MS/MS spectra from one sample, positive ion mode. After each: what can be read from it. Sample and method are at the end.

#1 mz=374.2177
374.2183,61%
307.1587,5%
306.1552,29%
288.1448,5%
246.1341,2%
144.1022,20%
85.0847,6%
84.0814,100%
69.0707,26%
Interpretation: Tentative composition C18H32NO7+. Eluted at 429 s.
Annotated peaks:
- 69.0707 C5H9+
- 84.0814 C5H10N+
- 144.1022 C7H14NO2+
- 288.1448 C13H22NO6+ (loss of C5H10O)
- 306.1552 C13H24NO7+ (loss of C5H8)
- 374.2183 precursor

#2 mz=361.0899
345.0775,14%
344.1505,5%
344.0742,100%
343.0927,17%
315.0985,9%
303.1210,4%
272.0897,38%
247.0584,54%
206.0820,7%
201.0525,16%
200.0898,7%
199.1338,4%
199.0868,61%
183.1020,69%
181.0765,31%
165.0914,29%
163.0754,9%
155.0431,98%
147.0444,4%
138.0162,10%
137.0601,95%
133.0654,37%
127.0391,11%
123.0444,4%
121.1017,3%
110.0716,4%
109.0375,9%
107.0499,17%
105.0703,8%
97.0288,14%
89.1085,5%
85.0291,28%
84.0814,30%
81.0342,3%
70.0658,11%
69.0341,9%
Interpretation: Fragments with one fitting formula: 127.0391 C6H7O3+, 107.0499 C7H7O+, 105.0703 C8H9+, 97.0288 C5H5O2+, 85.0291 C4H5O2+, 84.0814 C5H10N+, 70.0658 C4H8N+, 69.0341 C4H5O+. Often a marker: 84.0814 (lysine or pipecolate immonium); isomers are possible. No formula scored well. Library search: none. Eluted at 429 s.

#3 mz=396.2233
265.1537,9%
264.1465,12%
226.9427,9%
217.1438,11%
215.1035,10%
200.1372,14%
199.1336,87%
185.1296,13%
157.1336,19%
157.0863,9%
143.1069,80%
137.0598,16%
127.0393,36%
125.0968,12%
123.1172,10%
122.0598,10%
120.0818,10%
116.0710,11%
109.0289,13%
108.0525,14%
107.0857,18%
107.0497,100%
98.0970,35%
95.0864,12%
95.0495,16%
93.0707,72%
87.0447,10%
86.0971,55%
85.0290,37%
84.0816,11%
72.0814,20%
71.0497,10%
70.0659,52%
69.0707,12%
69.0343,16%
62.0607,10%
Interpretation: Formula candidates: C17H34NO9+, score 0.77. If C17H34NO9+: fragment formulas: 217.1438 C11H21O4+, 199.1336 C11H19O3+, 157.0863 C8H13O3+, 143.1069 C8H15O2+, 137.0598 C8H9O2+, 127.0393 C6H7O3+, 125.0968 C8H13O+, 123.1172 C9H15+, 109.0289 C6H5O2+, 107.0857 C8H11+, 107.0497 C7H7O+, 95.0864 C7H11+, 95.0495 C6H7O+, 93.0707 C7H9+, 87.0447 C4H7O2+, 85.0290 C4H5O2+, 71.0497 C4H7O+, 69.0707 C5H9+, 69.0343 C4H5O+. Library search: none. Eluted at 429 s.

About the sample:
Organism: Cyrtopodium glutiniferum
Instrument: Q Exactive Plus
Preparation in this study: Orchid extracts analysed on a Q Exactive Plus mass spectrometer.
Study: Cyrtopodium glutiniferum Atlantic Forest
